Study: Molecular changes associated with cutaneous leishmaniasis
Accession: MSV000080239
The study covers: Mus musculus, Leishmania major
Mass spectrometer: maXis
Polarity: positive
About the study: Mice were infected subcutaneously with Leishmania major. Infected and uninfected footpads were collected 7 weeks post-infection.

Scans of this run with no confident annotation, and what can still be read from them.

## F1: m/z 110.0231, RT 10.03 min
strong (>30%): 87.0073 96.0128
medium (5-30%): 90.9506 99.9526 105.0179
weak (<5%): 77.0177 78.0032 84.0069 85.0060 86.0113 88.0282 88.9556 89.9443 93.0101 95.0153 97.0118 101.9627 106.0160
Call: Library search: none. Formula: undetermined.

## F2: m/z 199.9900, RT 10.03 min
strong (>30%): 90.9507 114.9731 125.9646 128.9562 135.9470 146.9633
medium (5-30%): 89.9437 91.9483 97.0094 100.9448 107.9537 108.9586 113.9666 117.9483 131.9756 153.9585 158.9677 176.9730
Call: Reads as inorganic or metal-containing ion. (p = 0.80)

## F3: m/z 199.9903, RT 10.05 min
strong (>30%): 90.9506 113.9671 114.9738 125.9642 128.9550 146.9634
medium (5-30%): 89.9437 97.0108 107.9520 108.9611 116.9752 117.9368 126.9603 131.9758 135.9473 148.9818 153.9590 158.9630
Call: Reads as inorganic or metal-containing ion. This scan alone may not settle the call. (p = 0.78)

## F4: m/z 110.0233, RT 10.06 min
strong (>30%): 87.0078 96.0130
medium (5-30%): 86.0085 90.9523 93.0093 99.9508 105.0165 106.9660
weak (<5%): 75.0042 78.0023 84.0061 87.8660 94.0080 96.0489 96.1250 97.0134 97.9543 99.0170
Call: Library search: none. Formula: undetermined.

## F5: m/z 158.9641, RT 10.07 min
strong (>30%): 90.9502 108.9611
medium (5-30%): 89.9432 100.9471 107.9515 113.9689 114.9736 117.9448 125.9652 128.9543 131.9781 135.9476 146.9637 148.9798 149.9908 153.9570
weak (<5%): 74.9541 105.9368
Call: Reads as inorganic or metal-containing ion. (p = 0.80)

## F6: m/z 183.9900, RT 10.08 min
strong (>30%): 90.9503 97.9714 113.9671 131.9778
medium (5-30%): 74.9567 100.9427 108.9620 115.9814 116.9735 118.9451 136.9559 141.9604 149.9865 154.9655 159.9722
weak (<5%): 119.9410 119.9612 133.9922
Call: Reads as inorganic or metal-containing ion. (p = 0.80)

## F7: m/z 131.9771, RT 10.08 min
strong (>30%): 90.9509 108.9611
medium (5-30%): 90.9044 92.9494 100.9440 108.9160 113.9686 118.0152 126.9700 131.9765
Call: Reads as inorganic or metal-containing ion. (p = 0.80)

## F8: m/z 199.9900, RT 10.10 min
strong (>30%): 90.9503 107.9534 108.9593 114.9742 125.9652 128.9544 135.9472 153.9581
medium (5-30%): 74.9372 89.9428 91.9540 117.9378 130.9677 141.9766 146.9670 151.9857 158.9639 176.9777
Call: Reads as inorganic or metal-containing ion. (p = 0.80)
